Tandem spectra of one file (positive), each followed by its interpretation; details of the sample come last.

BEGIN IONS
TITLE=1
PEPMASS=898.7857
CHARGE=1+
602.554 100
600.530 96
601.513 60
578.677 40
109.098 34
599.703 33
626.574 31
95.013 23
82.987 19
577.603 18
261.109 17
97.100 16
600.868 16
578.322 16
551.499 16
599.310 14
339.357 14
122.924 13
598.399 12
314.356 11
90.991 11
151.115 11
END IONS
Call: Ion formula C57H104NO6+; adduct and structure open. RT 43.5 min.

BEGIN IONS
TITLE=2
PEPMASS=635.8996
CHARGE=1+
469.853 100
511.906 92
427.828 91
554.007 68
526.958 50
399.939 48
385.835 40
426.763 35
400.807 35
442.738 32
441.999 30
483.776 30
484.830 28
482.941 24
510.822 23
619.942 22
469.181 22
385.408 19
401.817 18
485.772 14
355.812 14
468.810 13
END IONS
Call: Likely inorganic or metal-containing ion. Confidence 0.65. RT 43.5 min.

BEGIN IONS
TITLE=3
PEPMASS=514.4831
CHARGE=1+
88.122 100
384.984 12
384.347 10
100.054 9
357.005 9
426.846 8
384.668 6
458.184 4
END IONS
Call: Tentative composition C31H64NO4+. Much of the strong signal is not assigned to this ion. RT 43.5 min.

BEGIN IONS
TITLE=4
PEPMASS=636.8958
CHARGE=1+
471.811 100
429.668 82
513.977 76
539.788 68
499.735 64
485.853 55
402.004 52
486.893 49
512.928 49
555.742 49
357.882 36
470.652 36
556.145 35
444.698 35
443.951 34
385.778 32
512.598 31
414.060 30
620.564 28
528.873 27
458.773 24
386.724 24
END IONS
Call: Likely inorganic or metal-containing ion. Confidence 0.65. RT 43.5 min.

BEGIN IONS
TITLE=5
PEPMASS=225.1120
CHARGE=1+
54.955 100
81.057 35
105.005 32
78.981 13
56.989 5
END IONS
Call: Ion formula C12H17O4+; adduct and structure open. A better scan would help confirm this. RT 43.6 min.

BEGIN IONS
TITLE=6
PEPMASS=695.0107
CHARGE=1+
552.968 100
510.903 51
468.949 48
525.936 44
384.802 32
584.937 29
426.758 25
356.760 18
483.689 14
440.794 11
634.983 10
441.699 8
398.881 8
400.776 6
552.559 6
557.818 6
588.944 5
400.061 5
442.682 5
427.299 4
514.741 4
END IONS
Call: Likely inorganic or metal-containing ion. Confidence 0.65. RT 43.6 min.

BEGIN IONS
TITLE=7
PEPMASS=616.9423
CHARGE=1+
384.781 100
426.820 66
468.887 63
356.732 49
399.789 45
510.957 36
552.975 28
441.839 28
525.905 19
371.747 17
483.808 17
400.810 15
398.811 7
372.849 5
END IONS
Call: Likely inorganic or metal-containing ion. Confidence 0.65. RT 43.6 min.

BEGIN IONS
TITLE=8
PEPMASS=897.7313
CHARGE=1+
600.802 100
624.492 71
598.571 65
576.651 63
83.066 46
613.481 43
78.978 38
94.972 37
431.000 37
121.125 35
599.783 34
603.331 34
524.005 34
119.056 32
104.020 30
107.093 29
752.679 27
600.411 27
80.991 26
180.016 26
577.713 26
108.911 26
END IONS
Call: Tentative composition C55H102KO6+. Another ion of the same compound would help confirm this. RT 43.6 min.

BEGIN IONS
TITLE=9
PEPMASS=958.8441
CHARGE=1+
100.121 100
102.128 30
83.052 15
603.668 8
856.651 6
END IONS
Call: Tentative composition C60H112NO7+. Another ion of the same compound would help confirm this. Much of the strong signal is not assigned to this ion. RT 43.6 min.

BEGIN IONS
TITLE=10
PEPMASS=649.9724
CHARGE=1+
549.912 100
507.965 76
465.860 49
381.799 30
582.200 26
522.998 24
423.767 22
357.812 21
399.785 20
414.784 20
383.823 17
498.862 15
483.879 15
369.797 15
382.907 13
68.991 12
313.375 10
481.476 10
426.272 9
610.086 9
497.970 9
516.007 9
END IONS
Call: Likely inorganic or metal-containing ion. Confidence 0.65. RT 43.6 min.

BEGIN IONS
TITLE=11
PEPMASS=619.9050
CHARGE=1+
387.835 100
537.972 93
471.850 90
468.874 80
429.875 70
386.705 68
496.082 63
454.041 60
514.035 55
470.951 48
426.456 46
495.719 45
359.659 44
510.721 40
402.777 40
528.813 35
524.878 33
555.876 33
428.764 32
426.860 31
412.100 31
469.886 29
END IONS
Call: Likely inorganic or metal-containing ion. Confidence 0.65. RT 43.6 min.

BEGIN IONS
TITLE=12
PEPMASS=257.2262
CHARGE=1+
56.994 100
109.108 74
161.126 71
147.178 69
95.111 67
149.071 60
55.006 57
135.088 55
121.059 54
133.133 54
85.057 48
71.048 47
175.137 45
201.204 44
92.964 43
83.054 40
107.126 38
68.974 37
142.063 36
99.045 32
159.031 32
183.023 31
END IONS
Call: Ion formula C19H29+; adduct and structure open. A better scan would help confirm this. Much of the strong signal is not assigned to this ion. RT 43.6 min.

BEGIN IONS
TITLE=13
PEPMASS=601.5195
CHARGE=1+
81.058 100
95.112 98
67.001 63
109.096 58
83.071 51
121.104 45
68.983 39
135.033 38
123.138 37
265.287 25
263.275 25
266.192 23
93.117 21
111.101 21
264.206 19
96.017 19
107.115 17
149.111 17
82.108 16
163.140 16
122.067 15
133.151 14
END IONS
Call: Tentative composition C39H69O4+. A better scan would help confirm this. Much of the strong signal is not assigned to this ion. RT 43.6 min.

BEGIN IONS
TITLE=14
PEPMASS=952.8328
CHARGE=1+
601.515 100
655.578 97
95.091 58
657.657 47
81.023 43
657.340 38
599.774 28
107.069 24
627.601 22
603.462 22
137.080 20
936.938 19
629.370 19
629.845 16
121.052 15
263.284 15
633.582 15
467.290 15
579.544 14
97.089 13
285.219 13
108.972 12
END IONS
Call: Ion C61H110NO6+, likely [M+NH4]+ of C61H106O6; structure open. RT 43.6 min.

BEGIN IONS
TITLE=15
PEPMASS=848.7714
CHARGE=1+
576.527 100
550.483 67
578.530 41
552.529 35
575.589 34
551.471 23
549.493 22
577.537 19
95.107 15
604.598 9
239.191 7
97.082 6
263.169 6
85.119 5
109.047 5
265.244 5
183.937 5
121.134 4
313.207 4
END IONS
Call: Tentative composition C53H102NO6+. RT 43.6 min.

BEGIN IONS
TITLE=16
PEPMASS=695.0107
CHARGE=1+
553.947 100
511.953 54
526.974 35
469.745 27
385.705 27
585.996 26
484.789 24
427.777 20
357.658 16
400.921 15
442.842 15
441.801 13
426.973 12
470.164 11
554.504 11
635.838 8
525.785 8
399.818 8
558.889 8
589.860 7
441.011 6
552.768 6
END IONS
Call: Likely inorganic or metal-containing ion. Confidence 0.65. RT 43.6 min.

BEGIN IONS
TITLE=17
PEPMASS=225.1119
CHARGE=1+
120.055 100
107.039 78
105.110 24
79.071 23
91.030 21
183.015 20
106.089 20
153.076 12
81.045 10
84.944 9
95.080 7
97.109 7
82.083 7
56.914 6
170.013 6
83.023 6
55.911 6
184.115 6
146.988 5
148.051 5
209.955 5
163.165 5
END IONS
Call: Ion formula C12H17O4+; adduct and structure open. A better scan would help confirm this. Much of the strong signal is not assigned to this ion. RT 43.6 min.

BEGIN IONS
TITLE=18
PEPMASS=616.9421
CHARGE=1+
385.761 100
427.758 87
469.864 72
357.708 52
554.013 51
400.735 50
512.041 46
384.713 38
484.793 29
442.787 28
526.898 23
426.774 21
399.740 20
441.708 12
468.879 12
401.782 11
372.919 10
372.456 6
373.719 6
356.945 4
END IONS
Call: Likely inorganic or metal-containing ion. Confidence 0.65. RT 43.6 min.

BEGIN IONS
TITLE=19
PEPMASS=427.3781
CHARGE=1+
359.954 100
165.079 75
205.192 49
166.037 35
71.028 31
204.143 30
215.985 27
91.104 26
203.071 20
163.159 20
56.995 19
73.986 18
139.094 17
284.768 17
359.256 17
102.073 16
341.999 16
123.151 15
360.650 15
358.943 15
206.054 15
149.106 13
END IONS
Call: Ion formula C26H51O4+; adduct and structure open. A better scan would help confirm this. Much of the strong signal is not assigned to this ion. RT 43.6 min.

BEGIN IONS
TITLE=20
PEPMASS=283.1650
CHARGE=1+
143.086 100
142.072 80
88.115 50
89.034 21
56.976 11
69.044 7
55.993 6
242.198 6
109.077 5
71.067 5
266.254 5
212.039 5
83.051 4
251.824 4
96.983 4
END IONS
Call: Tentative composition C14H23N2O4+. A better scan would help confirm this. Much of the strong signal is not assigned to this ion. RT 43.6 min.

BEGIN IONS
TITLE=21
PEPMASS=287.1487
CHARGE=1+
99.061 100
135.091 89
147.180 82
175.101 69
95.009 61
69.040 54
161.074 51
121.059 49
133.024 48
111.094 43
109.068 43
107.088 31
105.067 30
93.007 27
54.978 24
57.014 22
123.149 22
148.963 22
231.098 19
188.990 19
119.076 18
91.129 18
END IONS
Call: Formula: undetermined. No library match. RT 43.6 min.

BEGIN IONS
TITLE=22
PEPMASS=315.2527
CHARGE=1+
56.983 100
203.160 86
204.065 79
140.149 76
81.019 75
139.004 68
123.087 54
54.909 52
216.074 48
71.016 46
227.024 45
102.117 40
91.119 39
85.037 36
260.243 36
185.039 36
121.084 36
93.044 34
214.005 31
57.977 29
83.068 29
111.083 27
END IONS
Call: Ion formula C18H35O4+; adduct and structure open. A better scan would help confirm this. Much of the strong signal is not assigned to this ion. RT 43.6 min.

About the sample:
Organism: Homo sapiens
Acquired on: Orbitrap Eclipse
Sample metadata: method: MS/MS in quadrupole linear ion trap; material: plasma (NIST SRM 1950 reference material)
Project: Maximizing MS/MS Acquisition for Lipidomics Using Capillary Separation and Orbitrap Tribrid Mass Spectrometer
